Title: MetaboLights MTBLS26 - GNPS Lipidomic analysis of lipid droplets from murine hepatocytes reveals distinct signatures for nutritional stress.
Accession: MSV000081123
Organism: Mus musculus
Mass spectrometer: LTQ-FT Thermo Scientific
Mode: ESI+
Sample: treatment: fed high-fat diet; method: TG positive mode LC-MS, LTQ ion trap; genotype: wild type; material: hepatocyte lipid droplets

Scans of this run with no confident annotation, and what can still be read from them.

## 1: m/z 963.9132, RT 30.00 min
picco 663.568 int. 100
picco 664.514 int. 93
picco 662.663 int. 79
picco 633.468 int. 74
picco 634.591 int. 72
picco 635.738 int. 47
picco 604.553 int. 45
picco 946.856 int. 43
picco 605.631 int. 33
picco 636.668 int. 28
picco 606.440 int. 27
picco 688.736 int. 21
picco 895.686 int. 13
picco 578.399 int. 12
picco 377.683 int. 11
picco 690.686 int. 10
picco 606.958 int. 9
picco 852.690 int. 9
Ion formula probably C61H120NO6+. What was isolated is the M+1 isotope of that ion.

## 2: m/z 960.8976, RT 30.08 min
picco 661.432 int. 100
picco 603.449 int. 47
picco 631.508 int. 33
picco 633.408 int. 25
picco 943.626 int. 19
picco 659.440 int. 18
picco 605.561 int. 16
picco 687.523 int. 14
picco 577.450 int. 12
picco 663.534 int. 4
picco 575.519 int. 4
Ion formula probably C61H118NO6+. This scan alone may not settle the call. Some main peaks are unassigned, so the spectrum may be mixed.

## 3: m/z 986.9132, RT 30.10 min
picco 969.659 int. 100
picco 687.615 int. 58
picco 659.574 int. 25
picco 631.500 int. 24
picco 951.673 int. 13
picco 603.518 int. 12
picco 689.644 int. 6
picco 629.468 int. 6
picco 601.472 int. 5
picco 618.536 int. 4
Ion formula probably C63H120NO6+. Some main peaks are unassigned, so the spectrum may be mixed.

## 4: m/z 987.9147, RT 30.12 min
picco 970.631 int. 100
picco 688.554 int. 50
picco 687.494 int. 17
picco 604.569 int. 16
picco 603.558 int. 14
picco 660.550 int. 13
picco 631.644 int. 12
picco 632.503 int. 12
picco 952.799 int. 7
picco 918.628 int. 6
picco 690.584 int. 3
Ion formula probably C63H120NO6+. What was isolated is the M+1 isotope of that ion.

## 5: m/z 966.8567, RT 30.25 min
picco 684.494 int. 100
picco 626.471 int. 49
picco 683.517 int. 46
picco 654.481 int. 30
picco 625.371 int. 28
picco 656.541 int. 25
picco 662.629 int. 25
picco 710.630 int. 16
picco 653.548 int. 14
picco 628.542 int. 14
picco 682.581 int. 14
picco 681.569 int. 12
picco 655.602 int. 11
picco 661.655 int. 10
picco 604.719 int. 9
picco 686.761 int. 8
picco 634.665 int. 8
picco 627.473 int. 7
Ion formula probably C63H113O6+. What was isolated is the M+1 isotope of that ion.

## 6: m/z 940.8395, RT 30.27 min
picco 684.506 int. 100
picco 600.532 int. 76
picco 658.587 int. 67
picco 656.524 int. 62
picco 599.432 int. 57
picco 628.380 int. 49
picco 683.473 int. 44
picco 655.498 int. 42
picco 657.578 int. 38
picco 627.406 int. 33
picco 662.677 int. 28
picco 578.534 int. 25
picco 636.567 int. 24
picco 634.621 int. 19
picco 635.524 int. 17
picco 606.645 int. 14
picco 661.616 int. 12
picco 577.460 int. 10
Ion formula probably C60H110NO6+. This scan alone may not settle the call. (p = 0.68).
Peaks:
  578.534 C40H68NO+
  600.532 C39H70NO3+
  635.524 C39H71O6+
  636.567 C43H74NO2+
  656.524 C41H70NO5+
  657.578 C43H77O4+
  661.616 C43H81O4+
  662.677 C44H88NO2+

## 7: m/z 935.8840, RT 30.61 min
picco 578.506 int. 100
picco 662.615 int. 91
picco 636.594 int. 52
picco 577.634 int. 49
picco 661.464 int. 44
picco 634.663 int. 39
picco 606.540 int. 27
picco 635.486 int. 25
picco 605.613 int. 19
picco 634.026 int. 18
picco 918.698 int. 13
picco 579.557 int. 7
Ion formula probably C59H116NO6+. What was isolated is the M+1 isotope of that ion. (p = 0.65)

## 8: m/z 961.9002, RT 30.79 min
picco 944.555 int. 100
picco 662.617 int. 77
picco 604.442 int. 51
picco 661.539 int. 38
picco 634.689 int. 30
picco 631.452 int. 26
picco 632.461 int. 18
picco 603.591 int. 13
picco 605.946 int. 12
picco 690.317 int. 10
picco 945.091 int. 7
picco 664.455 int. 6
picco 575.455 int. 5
Ion formula probably C61H118NO6+. What was isolated is the M+1 isotope of that ion.

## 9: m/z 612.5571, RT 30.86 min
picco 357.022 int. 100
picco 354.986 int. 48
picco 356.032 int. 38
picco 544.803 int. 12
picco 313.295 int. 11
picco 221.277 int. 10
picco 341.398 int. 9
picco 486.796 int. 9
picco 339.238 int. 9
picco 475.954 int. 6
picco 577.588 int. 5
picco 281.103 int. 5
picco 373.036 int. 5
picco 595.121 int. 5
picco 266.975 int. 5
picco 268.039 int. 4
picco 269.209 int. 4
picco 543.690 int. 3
Ion formula probably C37H74NO5+. This scan alone may not settle the call. Some main peaks are unassigned, so the spectrum may be mixed.

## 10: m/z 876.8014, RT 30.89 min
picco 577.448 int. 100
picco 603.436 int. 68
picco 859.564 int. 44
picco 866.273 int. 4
Ion formula probably C55H106NO6+. Some main peaks are unassigned, so the spectrum may be mixed.

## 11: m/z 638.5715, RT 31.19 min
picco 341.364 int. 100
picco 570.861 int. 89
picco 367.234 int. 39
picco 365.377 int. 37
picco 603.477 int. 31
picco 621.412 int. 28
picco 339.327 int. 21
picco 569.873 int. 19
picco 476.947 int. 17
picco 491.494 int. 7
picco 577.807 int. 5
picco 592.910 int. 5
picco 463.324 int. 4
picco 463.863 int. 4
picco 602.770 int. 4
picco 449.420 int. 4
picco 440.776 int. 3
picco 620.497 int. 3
Ion formula probably C39H76NO5+. This scan alone may not settle the call. Some main peaks are unassigned, so the spectrum may be mixed.

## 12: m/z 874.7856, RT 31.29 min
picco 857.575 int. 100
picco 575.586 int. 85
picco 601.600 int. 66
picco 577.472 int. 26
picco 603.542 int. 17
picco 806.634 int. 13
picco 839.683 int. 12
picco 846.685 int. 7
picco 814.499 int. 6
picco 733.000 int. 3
Ion formula probably C55H104NO6+.

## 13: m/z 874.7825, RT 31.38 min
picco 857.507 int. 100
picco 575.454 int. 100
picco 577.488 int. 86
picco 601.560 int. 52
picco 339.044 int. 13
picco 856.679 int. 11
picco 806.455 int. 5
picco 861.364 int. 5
Ion formula probably C55H104NO6+. This scan alone may not settle the call. (p = 0.74).
Peaks:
  577.488 C36H65O5+
  601.560 C40H73O3+

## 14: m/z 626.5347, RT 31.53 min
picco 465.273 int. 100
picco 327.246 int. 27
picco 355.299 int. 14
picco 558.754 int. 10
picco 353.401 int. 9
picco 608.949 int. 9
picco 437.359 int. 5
Ion formula probably C37H72NO6+. This scan alone may not settle the call. Some main peaks are unassigned, so the spectrum may be mixed.

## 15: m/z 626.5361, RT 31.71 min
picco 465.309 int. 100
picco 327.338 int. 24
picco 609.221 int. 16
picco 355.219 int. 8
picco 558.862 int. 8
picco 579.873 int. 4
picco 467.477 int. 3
Ion formula probably C37H72NO6+. This scan alone may not settle the call. Some main peaks are unassigned, so the spectrum may be mixed.

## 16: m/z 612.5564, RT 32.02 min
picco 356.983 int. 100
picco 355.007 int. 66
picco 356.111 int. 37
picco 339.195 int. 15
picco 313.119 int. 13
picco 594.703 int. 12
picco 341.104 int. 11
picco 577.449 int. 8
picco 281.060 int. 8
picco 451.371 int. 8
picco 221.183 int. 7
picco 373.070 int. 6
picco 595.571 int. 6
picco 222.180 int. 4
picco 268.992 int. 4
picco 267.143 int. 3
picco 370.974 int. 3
Ion formula probably C37H74NO5+. This scan alone may not settle the call. Some main peaks are unassigned, so the spectrum may be mixed.

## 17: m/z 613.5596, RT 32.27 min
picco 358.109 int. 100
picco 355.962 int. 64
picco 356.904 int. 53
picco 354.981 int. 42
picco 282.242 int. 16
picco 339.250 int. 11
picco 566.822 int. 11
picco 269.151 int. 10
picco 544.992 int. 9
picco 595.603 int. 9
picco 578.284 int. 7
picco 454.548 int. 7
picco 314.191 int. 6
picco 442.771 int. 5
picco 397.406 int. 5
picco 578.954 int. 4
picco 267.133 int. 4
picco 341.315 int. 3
Ion formula probably C37H74NO5+. What was isolated is the M+1 isotope of that ion.

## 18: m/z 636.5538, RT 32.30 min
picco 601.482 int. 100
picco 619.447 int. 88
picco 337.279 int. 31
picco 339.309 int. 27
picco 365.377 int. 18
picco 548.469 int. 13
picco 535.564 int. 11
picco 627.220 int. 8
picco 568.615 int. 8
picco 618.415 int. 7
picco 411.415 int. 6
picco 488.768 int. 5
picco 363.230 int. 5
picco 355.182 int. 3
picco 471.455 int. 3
Ion formula probably C39H74NO5+. This scan alone may not settle the call. Some main peaks are unassigned, so the spectrum may be mixed.

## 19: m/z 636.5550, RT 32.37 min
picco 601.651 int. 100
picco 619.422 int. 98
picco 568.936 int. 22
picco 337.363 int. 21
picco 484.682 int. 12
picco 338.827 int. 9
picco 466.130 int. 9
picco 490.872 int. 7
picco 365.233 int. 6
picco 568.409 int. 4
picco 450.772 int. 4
Ion formula probably C39H74NO5+. This scan alone may not settle the call. Some main peaks are unassigned, so the spectrum may be mixed.

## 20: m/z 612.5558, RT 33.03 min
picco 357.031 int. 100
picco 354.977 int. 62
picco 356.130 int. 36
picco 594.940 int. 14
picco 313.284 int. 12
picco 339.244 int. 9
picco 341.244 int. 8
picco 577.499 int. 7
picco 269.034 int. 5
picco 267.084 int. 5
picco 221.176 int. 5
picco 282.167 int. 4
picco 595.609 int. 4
Ion formula probably C37H74NO5+. This scan alone may not settle the call. Some main peaks are unassigned, so the spectrum may be mixed.

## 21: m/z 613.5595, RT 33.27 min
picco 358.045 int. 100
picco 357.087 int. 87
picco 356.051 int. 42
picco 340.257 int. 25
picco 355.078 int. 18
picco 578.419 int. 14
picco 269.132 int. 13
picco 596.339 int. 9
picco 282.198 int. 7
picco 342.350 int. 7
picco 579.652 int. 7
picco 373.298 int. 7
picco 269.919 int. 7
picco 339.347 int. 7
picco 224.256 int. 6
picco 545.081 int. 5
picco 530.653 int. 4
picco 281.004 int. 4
Ion formula probably C37H74NO5+. What was isolated is the M+1 isotope of that ion.

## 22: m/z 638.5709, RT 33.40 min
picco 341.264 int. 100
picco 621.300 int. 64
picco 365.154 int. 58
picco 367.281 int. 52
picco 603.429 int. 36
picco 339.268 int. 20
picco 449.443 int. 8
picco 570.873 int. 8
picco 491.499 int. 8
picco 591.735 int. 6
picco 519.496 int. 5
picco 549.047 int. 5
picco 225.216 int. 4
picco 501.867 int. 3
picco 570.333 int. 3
Ion formula probably C39H76NO5+. This scan alone may not settle the call. Some main peaks are unassigned, so the spectrum may be mixed.

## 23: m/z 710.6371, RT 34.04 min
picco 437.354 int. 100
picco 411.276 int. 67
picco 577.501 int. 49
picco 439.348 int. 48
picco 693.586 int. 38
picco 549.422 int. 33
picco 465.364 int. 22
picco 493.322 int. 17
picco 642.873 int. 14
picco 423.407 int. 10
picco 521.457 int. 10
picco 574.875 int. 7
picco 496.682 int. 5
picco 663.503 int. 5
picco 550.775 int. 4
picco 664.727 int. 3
Ion formula probably C43H84NO6+. This scan alone may not settle the call. Some main peaks are unassigned, so the spectrum may be mixed.

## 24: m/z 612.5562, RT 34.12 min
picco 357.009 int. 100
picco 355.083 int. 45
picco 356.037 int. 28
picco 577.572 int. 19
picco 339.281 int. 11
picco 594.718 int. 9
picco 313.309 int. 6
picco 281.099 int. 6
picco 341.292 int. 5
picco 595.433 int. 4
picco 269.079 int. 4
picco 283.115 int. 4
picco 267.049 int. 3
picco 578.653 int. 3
Ion formula probably C37H74NO5+. This scan alone may not settle the call. Some main peaks are unassigned, so the spectrum may be mixed.

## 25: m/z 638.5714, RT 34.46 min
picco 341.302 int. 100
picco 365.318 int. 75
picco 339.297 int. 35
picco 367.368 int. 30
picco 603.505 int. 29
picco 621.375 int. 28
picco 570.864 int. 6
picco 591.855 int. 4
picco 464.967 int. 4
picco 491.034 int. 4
Ion formula probably C39H76NO5+.

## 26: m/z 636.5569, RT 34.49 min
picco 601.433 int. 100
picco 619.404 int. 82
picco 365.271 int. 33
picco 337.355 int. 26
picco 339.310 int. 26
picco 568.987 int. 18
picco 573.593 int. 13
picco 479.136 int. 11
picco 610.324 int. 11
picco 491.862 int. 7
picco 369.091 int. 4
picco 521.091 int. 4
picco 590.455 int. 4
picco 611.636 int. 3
Ion formula probably C39H74NO5+. This scan alone may not settle the call. Some main peaks are unassigned, so the spectrum may be mixed.
